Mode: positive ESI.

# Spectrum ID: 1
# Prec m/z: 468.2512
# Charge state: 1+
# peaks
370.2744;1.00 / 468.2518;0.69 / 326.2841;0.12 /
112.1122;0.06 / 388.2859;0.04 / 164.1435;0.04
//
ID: Mass differences fit H3PO4 to 370.2744. Candidate ion formulas, none certain: C24H39NO6P+, score 0.59. If C24H39NO6P+: peaks explained: 388.2859 C24H38NO3+, 370.2744 C24H36NO2+, 326.2841 C23H36N+, 112.1122 C7H14N+. tR 3.9 min.

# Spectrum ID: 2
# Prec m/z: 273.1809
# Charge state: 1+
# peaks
114.0914;1.00 = C6H12NO+ / 255.1128;0.26 / 241.1547;0.21 = C12H21N2O3+ (CH4O lost) /
273.1822;0.09 = C13H25N2O4+ precursor / 111.0441;0.08 = C6H7O2+ / 224.1283;0.07 = C12H18NO3+ (CH7NO lost) /
96.0808;0.05 = C6H10N+ / 115.0754;0.05 = C6H11O2+ / 131.1179;0.05 = C6H15N2O+ /
206.1177;0.05 = C12H16NO2+ (CH9NO2 lost) / 227.1183;0.04
//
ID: C13H25N2O4+; most likely C13H24N2O4 as [M+H]+. No structure assigned. Class: Fatty Acyls. Confidence 0.98. tR 3.9 min.
Possible structures for C13H24N2O4 [M+H]+ (probability): NC(=O)CCCCCNC(=O)CCCCCC(=O)O (in silico) 7% | COC(=O)CCCCC(=O)NCCCCCC(N)=O (in silico) 5% | not listed 88%

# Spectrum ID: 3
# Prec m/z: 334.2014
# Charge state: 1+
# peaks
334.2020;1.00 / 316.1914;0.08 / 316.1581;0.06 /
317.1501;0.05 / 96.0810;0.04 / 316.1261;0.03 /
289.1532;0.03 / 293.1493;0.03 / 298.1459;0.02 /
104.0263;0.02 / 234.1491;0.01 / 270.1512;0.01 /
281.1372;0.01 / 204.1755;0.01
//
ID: C19H28NO4+; most likely C19H27NO4 as [M+H]+. No structure assigned. tR 3.9 min.

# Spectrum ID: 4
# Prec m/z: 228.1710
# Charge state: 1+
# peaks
228.1710;1.00 = C11H22N3O2+ precursor / 186.1489;0.19 = C10H20NO2+ (CH2N2 lost) / 168.1383;0.12 = C10H18NO+ (CH4N2O lost) /
154.1341;0.03 = C8H16N3+ (C3H6O2 lost) / 100.1121;0.03 = C6H14N+ / 98.0964;0.02 = C6H12N+ /
101.1152;0.02 / 210.1650;0.02 / 172.1447;0.01 = C8H18N3O+ (C3H4O lost) /
140.1432;0.01 = C9H18N+ (C2H4N2O2 lost) / 112.1121;0.01 = C7H14N+ / 182.1174;0.01 = C10H16NO2+ (CH6N2 lost) /
95.0856;0.01 = C7H11+ / 183.1499;0.01 = C10H19N2O+ (CH3NO lost)
//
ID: C11H22N3O2+; most likely C11H21N3O2 as [M+H]+. No structure assigned. A better scan would help confirm this. Confidence 0.79. tR 3.9 min.

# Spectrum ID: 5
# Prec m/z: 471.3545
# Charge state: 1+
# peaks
471.3542;1.00 = C24H47N4O5+ precursor / 100.1121;0.26 = C6H14N+ / 210.1489;0.19 = C12H20NO2+ /
209.1650;0.13 = C12H21N2O+ / 453.3430;0.07 = C24H45N4O4+ (H2O lost) / 228.1594;0.05 = C12H22NO3+ /
182.1537;0.04 = C11H20NO+ / 227.1757;0.04 = C12H23N2O2+ / 245.1860;0.04 = C12H25N2O3+ /
337.2120;0.03 / 114.0912;0.03 = C6H12NO+ / 128.0705;0.02 = C6H10NO2+ /
343.3059;0.02 = C18H39N4O2+ / 111.0441;0.02 = C6H7O2+
//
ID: [M+H]+ of C24H46N4O5; a weak lead is NCCCCCCNC(=O)CCCCC(=O)NCCCCCCNC(=O)CCCCC(=O)O or something close to it. Confidence 0.52. tR 4.0 min.
Possible structures for C24H46N4O5 [M+H]+ (probability): NCCCCCCNC(=O)CCCCC(=O)NCCCCCCNC(=O)CCCCC(=O)O 40% | not listed 60%

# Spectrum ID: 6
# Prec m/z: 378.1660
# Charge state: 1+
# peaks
155.0816;1.00 = C7H11N2O2+ / 197.0921;0.84 = C9H13N2O3+ / 167.0816;0.75 = C8H11N2O2+ /
96.0444;0.66 = C5H6NO+ / 137.0710;0.51 = C7H9N2O+ / 125.0710;0.48 = C6H9N2O+ /
138.0550;0.43 = C7H8NO2+ / 256.1291;0.37 = C11H18N3O4+ / 196.1080;0.35 = C9H14N3O2+ /
113.0710;0.28 = C5H9N2O+ / 238.1188;0.19 = C11H16N3O3+ / 178.0975;0.12 = C9H12N3O+ /
95.0604;0.11 = C5H7N2+ / 109.0760;0.09 = C6H9N2+
//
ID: Ion formula probably C18H24N3O6+. Confidence 0.84. tR 4.0 min.

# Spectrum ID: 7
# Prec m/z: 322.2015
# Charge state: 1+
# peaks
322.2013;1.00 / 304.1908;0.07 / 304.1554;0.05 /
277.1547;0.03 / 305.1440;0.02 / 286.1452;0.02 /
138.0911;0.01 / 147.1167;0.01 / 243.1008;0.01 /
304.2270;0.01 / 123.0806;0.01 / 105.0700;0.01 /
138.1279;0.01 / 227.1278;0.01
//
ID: The ion is C18H28NO4+. tR 4.0 min.

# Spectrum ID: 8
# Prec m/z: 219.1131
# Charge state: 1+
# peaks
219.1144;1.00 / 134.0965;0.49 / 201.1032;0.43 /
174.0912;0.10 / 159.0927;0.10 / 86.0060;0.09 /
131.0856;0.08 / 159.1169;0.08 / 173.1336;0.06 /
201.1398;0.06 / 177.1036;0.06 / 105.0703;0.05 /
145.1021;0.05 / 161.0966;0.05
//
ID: Mass differences fit H2O to 201.1032, C2H2O to 177.1036, CH3NO to 174.0912, C2H4O2 to 159.0927. Candidate ion formulas, none certain: C12H15N2O2+, score 0.90. If right, neutral C12H14N2O2, [M+H]+. If C12H15N2O2+: fragment formulas: 201.1032 C12H13N2O+, 174.0912 C11H12NO+, 161.0966 C11H13O+, 159.0927 C10H11N2+, 145.1021 C11H13+, 134.0965 C9H12N+, 131.0856 C10H11+, 105.0703 C8H9+. tR 4.0 min.

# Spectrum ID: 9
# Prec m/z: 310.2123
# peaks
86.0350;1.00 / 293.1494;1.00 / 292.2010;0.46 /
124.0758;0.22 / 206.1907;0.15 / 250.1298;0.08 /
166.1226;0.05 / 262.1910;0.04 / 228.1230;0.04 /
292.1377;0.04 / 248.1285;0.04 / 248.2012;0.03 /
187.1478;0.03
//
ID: Mass differences fit H2O to 292.2010. Fragments with one fitting formula: 124.0758 C7H10NO+. tR 4.0 min.

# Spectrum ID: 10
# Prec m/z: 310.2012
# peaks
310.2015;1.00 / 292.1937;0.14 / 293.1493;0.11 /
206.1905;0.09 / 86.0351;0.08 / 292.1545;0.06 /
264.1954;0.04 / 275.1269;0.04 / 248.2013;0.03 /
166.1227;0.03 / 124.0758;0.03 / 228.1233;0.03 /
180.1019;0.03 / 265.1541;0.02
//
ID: Ion formula probably C17H28NO4+. tR 4.1 min.

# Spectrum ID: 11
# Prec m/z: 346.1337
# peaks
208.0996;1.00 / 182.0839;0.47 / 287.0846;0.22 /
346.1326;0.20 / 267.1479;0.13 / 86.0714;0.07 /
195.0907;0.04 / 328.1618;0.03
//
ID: Candidate ion formulas, none certain: C16H20N5O2S+, score 0.56; C24H16N3+, score 0.43. If right, neutral C16H19N5O2S, [M+H]+. If C16H20N5O2S+: fragments: 287.0846 C15H15N2O2S+, 86.0714 C3H8N3+. tR 4.1 min.

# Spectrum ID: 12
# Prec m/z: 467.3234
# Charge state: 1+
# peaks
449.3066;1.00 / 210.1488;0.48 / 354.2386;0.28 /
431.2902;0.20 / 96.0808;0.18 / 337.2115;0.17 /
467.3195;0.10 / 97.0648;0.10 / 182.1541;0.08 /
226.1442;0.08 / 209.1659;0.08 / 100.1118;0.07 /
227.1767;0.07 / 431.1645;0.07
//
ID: C24H43N4O5+; most likely C24H42N4O5 as [M+H]+. No structure assigned. tR 4.1 min.

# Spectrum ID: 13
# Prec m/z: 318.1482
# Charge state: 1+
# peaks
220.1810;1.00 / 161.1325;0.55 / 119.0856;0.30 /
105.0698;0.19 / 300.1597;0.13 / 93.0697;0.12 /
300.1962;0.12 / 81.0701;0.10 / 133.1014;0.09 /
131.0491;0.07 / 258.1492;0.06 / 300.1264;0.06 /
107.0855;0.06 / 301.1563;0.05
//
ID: Candidate ion formulas, none certain: C13H24N3O4S+, score 0.88. If right, neutral C13H23N3O4S, [M+H]+. If C13H24N3O4S+: peaks explained: 220.1810 C13H22N3+, 161.1325 C12H17+, 131.0491 C9H7O+, 119.0856 C9H11+, 107.0855 C8H11+, 105.0698 C8H9+, 93.0697 C7H9+, 81.0701 C6H9+. tR 4.1 min.

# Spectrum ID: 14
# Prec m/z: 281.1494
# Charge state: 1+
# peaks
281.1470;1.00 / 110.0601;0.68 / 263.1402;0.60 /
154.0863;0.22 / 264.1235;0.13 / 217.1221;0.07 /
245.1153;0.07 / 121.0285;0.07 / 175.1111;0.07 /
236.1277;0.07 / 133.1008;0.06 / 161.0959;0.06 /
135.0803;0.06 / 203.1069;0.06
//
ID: Mass differences fit NH3 to 264.1235. Fragments with one fitting formula: 154.0863 C8H12NO2+, 135.0803 C9H11O+, 110.0601 C6H8NO+. tR 4.1 min.

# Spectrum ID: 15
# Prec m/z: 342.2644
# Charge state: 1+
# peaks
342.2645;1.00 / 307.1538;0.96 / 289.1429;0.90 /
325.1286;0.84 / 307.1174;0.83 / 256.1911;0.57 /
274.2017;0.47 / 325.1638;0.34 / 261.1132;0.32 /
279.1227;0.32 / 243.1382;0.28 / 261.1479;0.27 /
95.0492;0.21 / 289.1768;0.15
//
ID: Ion formula probably C19H36NO4+. A better scan would help confirm this. tR 4.2 min.

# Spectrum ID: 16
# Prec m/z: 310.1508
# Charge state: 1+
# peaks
310.1509;1.00 = C13H20N5O4+ precursor / 208.1195;0.55 = C9H14N5O+ / 250.1297;0.23 = C11H16N5O2+ (C2H4O2 lost) /
181.0720;0.05 = C7H9N4O2+ / 293.1472;0.04 / 292.1556;0.03 /
163.0617;0.02 / 264.1957;0.02 / 275.1288;0.02 /
274.1449;0.02 / 292.1919;0.02
//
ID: Ion formula probably C13H20N5O4+. Confidence 0.60. tR 4.2 min.

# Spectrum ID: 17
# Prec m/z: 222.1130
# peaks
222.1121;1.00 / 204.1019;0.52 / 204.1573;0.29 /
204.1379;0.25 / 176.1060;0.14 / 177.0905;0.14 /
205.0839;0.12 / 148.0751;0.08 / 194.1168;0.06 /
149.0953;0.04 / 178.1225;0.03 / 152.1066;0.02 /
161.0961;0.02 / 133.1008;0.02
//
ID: The ion is C12H16NO3+. tR 4.2 min.

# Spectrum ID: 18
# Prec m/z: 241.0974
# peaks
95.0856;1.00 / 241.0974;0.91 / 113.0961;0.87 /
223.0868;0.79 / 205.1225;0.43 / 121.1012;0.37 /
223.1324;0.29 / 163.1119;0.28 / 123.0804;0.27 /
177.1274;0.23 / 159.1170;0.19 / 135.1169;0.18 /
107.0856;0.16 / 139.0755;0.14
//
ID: The ion is C14H13N2O2+. tR 4.2 min.

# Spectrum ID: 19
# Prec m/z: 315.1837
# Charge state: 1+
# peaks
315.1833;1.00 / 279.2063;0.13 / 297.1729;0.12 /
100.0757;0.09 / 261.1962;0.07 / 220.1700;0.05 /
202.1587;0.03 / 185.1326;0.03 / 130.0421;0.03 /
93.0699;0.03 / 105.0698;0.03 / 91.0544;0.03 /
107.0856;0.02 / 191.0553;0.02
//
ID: Mass differences fit H2O to 297.1729, HCl to 279.2063. Fragments with one fitting formula: 107.0856 C8H11+, 105.0698 C8H9+, 100.0757 C5H10NO+, 93.0699 C7H9+, 91.0544 C7H7+. Candidate ion formulas, none certain: C16H28ClN2O2+, score 0.17. tR 4.3 min.

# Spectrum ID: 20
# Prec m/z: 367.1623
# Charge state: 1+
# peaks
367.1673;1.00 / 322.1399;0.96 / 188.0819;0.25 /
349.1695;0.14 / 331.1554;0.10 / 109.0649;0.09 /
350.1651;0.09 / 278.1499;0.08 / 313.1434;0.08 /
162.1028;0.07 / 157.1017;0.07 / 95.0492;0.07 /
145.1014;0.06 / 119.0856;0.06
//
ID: Mass differences fit CH3NO to 322.1399. Fragments with one fitting formula: 162.1028 C9H12N3+, 157.1017 C12H13+, 145.1014 C11H13+, 119.0856 C9H11+, 109.0649 C7H9O+, 95.0492 C6H7O+. tR 4.3 min.

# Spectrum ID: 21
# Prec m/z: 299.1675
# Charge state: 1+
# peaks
299.1689;1.00 = C16H27O3S+ precursor / 141.0733;0.99 = C8H13S+ / 123.1168;0.59 = C9H15+ /
81.0701;0.48 = C6H9+ / 93.0700;0.40 = C7H9+ / 107.0856;0.24 = C8H11+ /
173.1326;0.22 = C13H17+ / 267.1127;0.21 / 121.1013;0.16 /
135.0805;0.15 = C9H11O+ / 211.1516;0.13 = C13H23S+ (C3H4O3 lost) / 95.0856;0.13 = C7H11+ /
83.0492;0.12 = C5H7O+ / 91.0542;0.11 = C7H7+
//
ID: Ion formula probably C16H27O3S+. A better scan would help confirm this. Confidence 0.68. tR 4.3 min.

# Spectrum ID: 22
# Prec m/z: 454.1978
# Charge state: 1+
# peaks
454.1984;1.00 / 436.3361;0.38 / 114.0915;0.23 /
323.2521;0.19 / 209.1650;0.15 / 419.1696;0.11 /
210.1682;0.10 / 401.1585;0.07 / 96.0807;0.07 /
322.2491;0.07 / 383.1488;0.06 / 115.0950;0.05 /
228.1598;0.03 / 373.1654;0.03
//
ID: Fragments with one fitting formula: 114.0915 C6H12NO+, 96.0807 C6H10N+. tR 4.4 min.

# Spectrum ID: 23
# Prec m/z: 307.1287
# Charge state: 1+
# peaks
307.1284;1.00 = C15H19N2O5+ precursor / 243.1135;0.19 = C14H15N2O2+ (CH2O2 + H2O lost) / 261.1237;0.15 = C14H17N2O3+ (CH2O2 lost) /
279.1338;0.13 = C14H19N2O4+ (CO lost) / 196.0970;0.07 = C10H14NO3+ / 246.1129;0.06 = C14H16NO3+ (CH3NO2 lost) /
247.1092;0.05 / 289.1163;0.05 / 272.0916;0.04 = C15H14NO4+ (H2O + NH3 lost) /
289.1481;0.04 / 245.1297;0.03 / 244.0966;0.02 = C14H14NO3+ (CH5NO2 lost) /
243.1376;0.02 / 275.1384;0.02
//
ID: Ion formula probably C15H19N2O5+. A better scan would help confirm this. Confidence 0.71. tR 4.4 min.

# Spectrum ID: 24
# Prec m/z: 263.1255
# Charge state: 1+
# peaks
263.1263;1.00 = C13H20NaO4+ precursor / 147.0805;0.48 = C10H11O+ / 121.0648;0.39 = C8H9O+ /
227.1434;0.23 / 171.0806;0.10 = C12H11O+ (CH9NaO3 lost) / 161.0961;0.07 = C11H13O+ /
245.1274;0.07 / 81.0702;0.07 = C6H9+ / 245.1549;0.06 /
93.0698;0.06 = C7H9+ / 119.0859;0.06 = C9H11+ / 217.1217;0.06 /
175.1120;0.06 = C12H15O+ (CH5NaO3 lost) / 163.0756;0.05 = C10H11O2+
//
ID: C13H20NaO4+; most likely C13H20O4 as [M+Na]+. No structure assigned. Another ion of the same compound would help confirm this. Confidence 0.89. tR 4.4 min.

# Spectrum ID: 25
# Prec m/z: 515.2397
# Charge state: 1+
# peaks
515.2380;1.00 = C27H35N2O8+ precursor / 246.1125;0.50 = C14H16NO3+ / 497.2314;0.34 /
263.1391;0.24 = C14H19N2O3+ / 469.2376;0.08 / 220.1343;0.07 /
161.0963;0.06 = C11H13O+ / 498.2101;0.06 / 95.0490;0.06 = C6H7O+ /
204.1024;0.06 = C12H14NO2+ / 147.0813;0.05 = C10H11O+ / 93.0698;0.05 = C7H9+ /
479.2231;0.05 / 173.0966;0.05 = C12H13O+
//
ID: C27H35N2O8+; most likely C27H34N2O8 as [M+H]+. No structure assigned. Confidence 0.83. tR 4.5 min.

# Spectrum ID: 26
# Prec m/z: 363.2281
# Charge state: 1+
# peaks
363.2285;1.00 = C20H31N2O4+ precursor / 345.2174;0.58 = C20H29N2O3+ (H2O lost) / 327.2064;0.07 = C20H27N2O2+ (2 H2O lost) /
109.0759;0.04 = C6H9N2+ / 345.1737;0.04 / 135.0923;0.02 = C8H11N2+ /
345.1280;0.02 / 327.1604;0.02 / 93.0706;0.02 /
105.0705;0.02 / 123.0812;0.02 / 145.1019;0.02
//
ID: C20H31N2O4+; most likely C20H30N2O4 as [M+H]+. No structure assigned. Confidence 0.82. tR 4.5 min.

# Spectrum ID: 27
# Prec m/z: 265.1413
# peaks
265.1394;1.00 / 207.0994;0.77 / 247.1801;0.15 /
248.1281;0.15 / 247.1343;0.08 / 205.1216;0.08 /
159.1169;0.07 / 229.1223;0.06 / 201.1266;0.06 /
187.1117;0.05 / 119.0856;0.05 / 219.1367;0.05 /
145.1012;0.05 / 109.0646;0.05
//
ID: Fragments with one fitting formula: 109.0646 C7H9O+. tR 4.5 min.

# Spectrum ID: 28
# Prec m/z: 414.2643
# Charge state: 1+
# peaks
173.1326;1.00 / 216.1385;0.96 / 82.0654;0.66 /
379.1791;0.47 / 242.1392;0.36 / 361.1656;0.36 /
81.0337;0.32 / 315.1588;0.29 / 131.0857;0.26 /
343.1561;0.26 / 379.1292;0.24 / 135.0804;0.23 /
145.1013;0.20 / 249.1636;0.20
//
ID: Candidate ion formulas, none certain: C25H36NO4+, score 0.55. If C25H36NO4+: assigned ions: 315.1588 C19H23O4+, 249.1636 C19H21+, 242.1392 C12H20NO4+, 216.1385 C14H18NO+, 173.1326 C13H17+, 145.1013 C11H13+, 135.0804 C9H11O+, 131.0857 C10H11+, 82.0654 C5H8N+, 81.0337 C5H5O+. tR 4.5 min.

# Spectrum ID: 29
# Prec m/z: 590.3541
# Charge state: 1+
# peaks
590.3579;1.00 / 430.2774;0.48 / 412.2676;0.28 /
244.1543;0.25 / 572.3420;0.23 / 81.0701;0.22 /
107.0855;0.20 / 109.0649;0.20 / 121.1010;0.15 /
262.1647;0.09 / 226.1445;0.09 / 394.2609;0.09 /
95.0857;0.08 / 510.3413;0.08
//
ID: Mass differences fit H2O to 572.3420. Fragments with one fitting formula: 109.0649 C7H9O+, 107.0855 C8H11+, 95.0857 C7H11+, 81.0701 C6H9+. tR 4.6 min.

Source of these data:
Source given for the study: environmental samples
Mass spectrometer: Q Exactive
Study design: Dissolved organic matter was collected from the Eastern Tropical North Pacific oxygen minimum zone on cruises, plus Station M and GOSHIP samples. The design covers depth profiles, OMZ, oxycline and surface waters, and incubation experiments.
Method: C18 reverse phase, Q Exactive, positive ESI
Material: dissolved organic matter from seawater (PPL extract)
Extract: solid phase extraction (PPL), methanol
Dataset: Lab ETNP 2017 and 2018
MassIVE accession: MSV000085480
